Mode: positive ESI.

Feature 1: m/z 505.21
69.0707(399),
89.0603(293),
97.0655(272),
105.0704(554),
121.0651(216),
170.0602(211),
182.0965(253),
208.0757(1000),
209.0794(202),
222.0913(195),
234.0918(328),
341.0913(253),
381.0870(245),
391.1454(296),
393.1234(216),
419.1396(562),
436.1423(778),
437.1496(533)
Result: Small ions: 121.0651 C8H9O+, 105.0704 C8H9+, 97.0655 C6H9O+, 89.0603 C4H9O2+. Possible markers: 89.0603 (polyethylene glycol unit). RT = 2336 s

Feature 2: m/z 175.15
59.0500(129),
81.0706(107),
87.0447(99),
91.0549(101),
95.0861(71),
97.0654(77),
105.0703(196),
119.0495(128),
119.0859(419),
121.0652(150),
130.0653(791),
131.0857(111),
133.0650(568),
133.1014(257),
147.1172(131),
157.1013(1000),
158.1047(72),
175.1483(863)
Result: Small ions: 147.1172 C11H15+, 133.1014 C10H13+, 131.0857 C10H11+, 119.0859 C9H11+, 105.0703 C8H9+. RT = 2330 s

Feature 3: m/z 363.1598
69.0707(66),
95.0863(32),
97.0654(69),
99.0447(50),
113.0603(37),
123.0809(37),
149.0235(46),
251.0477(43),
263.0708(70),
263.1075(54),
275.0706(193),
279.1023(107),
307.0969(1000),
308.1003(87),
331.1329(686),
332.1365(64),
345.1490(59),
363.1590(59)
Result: Small ions: 97.0654 C6H9O+. RT = 2296 s

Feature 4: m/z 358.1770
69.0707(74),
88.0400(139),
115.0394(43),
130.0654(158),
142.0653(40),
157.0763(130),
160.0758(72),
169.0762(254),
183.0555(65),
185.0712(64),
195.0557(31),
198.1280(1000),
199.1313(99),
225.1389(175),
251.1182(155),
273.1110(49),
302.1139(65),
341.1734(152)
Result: Small ions: 157.0763 C10H9N2+, 130.0654 C9H8N+, 88.0400 C3H6NO2+. Possible markers: 130.0654 (indole methylene). RT = 2298 s

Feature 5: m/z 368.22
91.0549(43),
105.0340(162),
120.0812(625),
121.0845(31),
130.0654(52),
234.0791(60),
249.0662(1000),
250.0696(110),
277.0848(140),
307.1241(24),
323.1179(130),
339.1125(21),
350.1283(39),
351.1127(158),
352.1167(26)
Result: Small ions: 130.0654 C9H8N+, 120.0812 C8H10N+. Possible markers: 120.0812 (phenylalanine immonium). RT = 2301 s

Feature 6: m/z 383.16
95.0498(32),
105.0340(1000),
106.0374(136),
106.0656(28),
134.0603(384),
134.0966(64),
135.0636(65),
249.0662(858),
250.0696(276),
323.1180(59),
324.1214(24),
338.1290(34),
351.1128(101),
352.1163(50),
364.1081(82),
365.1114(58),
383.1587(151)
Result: Tentatively Benzomalvin-A, CN1C(=O)c2ccccc2-n2c(nc3ccccc3c2=O)C1Cc1ccccc1 (C24H19N3O2, [M+H]+). What was isolated is the M+1 isotope of that ion. RT = 2307 s

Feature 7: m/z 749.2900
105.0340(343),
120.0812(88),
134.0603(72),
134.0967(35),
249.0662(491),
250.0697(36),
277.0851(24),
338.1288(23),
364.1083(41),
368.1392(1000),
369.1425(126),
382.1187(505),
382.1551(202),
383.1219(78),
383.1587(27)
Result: Small ions: 120.0812 C8H10N+. RT = 2306 s

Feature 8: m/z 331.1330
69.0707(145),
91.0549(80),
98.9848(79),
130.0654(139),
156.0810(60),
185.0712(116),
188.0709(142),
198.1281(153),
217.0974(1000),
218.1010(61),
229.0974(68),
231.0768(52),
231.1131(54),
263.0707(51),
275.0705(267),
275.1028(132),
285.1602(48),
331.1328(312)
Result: Likely metal adduct ion. RT = 2280 s

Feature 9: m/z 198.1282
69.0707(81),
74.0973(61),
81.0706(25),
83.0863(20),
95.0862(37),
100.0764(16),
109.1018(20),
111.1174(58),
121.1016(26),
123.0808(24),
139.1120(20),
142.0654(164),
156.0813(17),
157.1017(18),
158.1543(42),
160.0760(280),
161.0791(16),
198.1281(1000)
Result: Small ions: 157.1017 C12H13+, 156.0813 C11H10N+, 142.0654 C10H8N+. RT = 2323 s

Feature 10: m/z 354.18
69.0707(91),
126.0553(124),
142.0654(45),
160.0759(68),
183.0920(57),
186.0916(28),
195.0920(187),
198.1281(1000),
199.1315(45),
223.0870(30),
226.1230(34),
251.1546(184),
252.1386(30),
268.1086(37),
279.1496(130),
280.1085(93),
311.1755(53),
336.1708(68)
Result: Small ions: 126.0553 C6H8NO2+. RT = 2331 s

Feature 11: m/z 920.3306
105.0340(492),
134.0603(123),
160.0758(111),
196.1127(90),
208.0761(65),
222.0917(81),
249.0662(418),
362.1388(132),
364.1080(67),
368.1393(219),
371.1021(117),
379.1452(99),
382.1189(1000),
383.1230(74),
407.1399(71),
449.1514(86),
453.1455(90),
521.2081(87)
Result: Small ions: 160.0758 C10H10NO+. RT = 2276 s

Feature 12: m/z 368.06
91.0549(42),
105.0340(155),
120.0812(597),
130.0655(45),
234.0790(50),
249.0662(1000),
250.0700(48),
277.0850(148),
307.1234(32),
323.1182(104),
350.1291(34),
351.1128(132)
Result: Small ions: 120.0812 C8H10N+. Possible markers: 120.0812 (phenylalanine immonium). RT = 2283 s

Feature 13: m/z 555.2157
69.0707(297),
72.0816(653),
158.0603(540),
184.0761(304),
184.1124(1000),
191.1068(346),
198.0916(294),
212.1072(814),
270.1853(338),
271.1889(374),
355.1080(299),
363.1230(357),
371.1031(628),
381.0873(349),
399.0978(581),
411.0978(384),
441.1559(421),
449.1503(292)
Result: Not annotated. RT = 2329 s

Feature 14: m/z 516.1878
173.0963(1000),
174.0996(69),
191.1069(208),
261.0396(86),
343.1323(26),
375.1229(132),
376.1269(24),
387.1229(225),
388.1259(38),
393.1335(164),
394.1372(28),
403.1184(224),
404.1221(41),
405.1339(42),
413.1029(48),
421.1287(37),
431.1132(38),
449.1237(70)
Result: Unassigned. RT = 2313 s

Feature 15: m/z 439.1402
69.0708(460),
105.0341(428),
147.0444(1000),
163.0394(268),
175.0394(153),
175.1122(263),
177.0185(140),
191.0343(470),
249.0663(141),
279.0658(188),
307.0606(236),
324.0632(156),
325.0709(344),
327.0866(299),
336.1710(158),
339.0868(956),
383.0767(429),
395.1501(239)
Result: Unassigned. RT = 2309 s

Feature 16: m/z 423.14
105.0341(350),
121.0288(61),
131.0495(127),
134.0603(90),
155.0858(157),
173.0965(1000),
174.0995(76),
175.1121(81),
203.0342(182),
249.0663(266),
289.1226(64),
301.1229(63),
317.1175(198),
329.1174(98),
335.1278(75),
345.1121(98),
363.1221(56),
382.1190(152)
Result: Small ions: 155.0858 C12H11+. RT = 2285 s

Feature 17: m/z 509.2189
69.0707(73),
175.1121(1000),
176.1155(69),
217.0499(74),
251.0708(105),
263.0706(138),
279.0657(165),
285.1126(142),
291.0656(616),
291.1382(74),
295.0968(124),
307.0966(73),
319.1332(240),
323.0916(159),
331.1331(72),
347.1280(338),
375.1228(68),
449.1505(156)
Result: No confident match or formula. RT = 2319 s

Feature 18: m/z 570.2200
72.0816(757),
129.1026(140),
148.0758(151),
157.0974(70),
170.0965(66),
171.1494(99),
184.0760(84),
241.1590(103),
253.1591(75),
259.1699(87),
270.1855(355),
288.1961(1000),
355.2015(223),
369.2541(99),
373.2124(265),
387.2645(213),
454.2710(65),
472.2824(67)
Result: Small ions: 171.1494 C9H19N2O+, 170.0965 C12H12N+, 157.0974 C7H13N2O2+, 129.1026 C6H13N2O+. RT = 2325 s

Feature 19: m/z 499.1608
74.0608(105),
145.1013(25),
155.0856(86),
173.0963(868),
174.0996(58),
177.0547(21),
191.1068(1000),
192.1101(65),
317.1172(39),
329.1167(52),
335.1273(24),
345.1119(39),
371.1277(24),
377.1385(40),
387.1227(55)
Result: Small ions: 155.0856 C12H11+. RT = 2277 s

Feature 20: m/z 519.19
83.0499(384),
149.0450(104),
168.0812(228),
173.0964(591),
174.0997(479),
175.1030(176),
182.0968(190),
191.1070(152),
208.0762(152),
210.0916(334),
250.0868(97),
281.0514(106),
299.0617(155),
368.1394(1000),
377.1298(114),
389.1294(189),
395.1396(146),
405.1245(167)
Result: Small ions: 149.0450 C5H9O5+. RT = 2310 s

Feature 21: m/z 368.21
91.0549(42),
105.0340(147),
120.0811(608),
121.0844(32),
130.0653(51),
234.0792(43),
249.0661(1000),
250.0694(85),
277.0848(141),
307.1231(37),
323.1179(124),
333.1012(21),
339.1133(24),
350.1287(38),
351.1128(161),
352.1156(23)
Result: Small ions: 130.0653 C9H8N+, 120.0811 C8H10N+. Possible markers: 120.0811 (phenylalanine immonium). RT = 2303 s

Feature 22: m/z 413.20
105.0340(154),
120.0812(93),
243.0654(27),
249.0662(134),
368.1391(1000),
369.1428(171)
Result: Small ions: 120.0812 C8H10N+. RT = 2281 s

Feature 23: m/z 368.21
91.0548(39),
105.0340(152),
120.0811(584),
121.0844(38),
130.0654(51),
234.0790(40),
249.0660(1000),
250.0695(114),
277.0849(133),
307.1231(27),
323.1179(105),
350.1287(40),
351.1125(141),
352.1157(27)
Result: Small ions: 130.0654 C9H8N+, 120.0811 C8H10N+. Possible markers: 120.0811 (phenylalanine immonium). RT = 2279 s

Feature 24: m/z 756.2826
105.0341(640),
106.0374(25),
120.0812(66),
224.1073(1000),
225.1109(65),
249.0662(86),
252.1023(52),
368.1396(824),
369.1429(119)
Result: Small ions: 120.0812 C8H10N+. RT = 2308 s

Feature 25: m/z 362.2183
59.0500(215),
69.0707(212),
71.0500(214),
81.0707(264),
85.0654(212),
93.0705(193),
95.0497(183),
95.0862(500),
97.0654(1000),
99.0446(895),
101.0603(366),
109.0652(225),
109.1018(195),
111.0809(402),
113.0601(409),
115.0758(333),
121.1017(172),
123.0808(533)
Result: Small ions: 123.0808 C8H11O+, 113.0601 C6H9O2+, 99.0446 C5H7O2+, 97.0654 C6H9O+, 95.0862 C7H11+. RT = 2338 s

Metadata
Sample origin: Aspergillus terreus
Mass spectrometer: Q Exactive
Data set: FAC-MS A terreus
Keywords: FAC-MS
Repository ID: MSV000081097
